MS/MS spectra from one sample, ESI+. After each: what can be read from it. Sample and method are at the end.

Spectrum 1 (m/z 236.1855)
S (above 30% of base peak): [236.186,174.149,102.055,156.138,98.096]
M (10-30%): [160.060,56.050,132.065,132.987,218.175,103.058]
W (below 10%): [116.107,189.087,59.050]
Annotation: Tentatively CC(O)CN(CC(C)O)CC(C)OCCO (C11H25NO4, [M+H]+). RT 22 s.
Structure candidates for C11H25NO4 [M+H]+, most likely first: CC(O)CN(CC(C)O)CC(C)OCCO (58%); none of these (42%)
Peaks: 56.050 C3H6N+ (loss of C8H20O4); 59.050 C3H7O+ (loss of C8H19NO3); 98.096 C6H12N+ (loss of C5H14O4); 102.055 C4H8NO2+ (loss of C7H18O2); 116.107 C6H14NO+ (loss of C5H12O3); 156.138 C9H18NO+ (loss of C2H8O3); 174.149 C9H20NO2+ (loss of C2H6O2); 218.175 C11H24NO3+ (loss of H2O); 236.186 C11H26NO4+ precursor

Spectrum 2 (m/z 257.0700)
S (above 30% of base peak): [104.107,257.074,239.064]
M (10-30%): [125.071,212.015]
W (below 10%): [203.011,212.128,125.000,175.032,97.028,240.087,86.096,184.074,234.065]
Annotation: Low-mass fragments fit 125.071 C6H9N2O+, 97.028 C5H5O2+, 86.096 C5H12N+. RT 25 s.

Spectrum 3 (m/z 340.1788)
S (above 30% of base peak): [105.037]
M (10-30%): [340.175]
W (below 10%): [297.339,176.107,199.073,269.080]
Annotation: Tentative formulas, best first: C14H30NO6S+ (63% of fragment height). RT 70 s.

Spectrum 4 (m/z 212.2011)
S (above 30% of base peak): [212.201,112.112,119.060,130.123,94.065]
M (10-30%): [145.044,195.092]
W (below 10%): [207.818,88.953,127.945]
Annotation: Ion C13H26NO+, likely [M+H]+ of C13H25NO; structure open. RT 188 s.
Peaks: 94.065 C6H8N+ (loss of C7H18O); 112.112 C7H14N+ (loss of C6H12O); 130.123 C7H16NO+ (loss of C6H10); 212.201 C13H26NO+ precursor

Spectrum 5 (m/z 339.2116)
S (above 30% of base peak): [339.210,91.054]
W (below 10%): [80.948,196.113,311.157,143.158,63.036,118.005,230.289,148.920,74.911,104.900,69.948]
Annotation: Low-mass fragments fit 91.054 C7H7+. Often a marker: 91.054 (benzyl or tropylium); isomers are possible. Tentative formulas, best first: C16H36O3PS+ (34% of fragment height). RT 263 s.

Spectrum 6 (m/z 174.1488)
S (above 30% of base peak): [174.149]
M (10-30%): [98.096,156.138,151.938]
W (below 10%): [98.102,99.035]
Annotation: The ion is C9H20NO2+. RT 264 s.
Structure candidates for C9H21NO3 [M+H-H2O]+, most likely first: Triisopropanolamine, CC(O)CN(CC(C)O)CC(C)O (30%); none of these (70%)
Peaks: 98.096 C6H12N+ (loss of C3H8O2); 156.138 C9H18NO+ (loss of H2O); 174.149 C9H20NO2+ precursor

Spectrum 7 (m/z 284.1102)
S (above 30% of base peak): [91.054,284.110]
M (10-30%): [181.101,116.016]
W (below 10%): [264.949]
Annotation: Ion C17H18NOS+, likely [M+H]+ of C17H17NOS; structure open. RT 298 s.
Peaks: 91.054 C7H7+ (loss of C10H11NOS); 116.016 C4H6NOS+ (loss of C13H12); 181.101 C14H13+ (loss of C3H5NOS); 284.110 C17H18NOS+ precursor

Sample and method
Sample origin: Homo sapiens
Instrument: Q Exactive
Study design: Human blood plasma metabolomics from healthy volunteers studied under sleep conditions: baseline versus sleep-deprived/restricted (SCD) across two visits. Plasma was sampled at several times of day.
Sampling clock time: 17:20
Clinical group: sleep deprivation
Method: C18 positive mode Q Exactive
Time: Visit2
Material: blood plasma
Extract: methanol-water (4:1)
Project: ONR Primary - Human-Plasma
Keywords: GNPS, metabolomics, sleep, humans
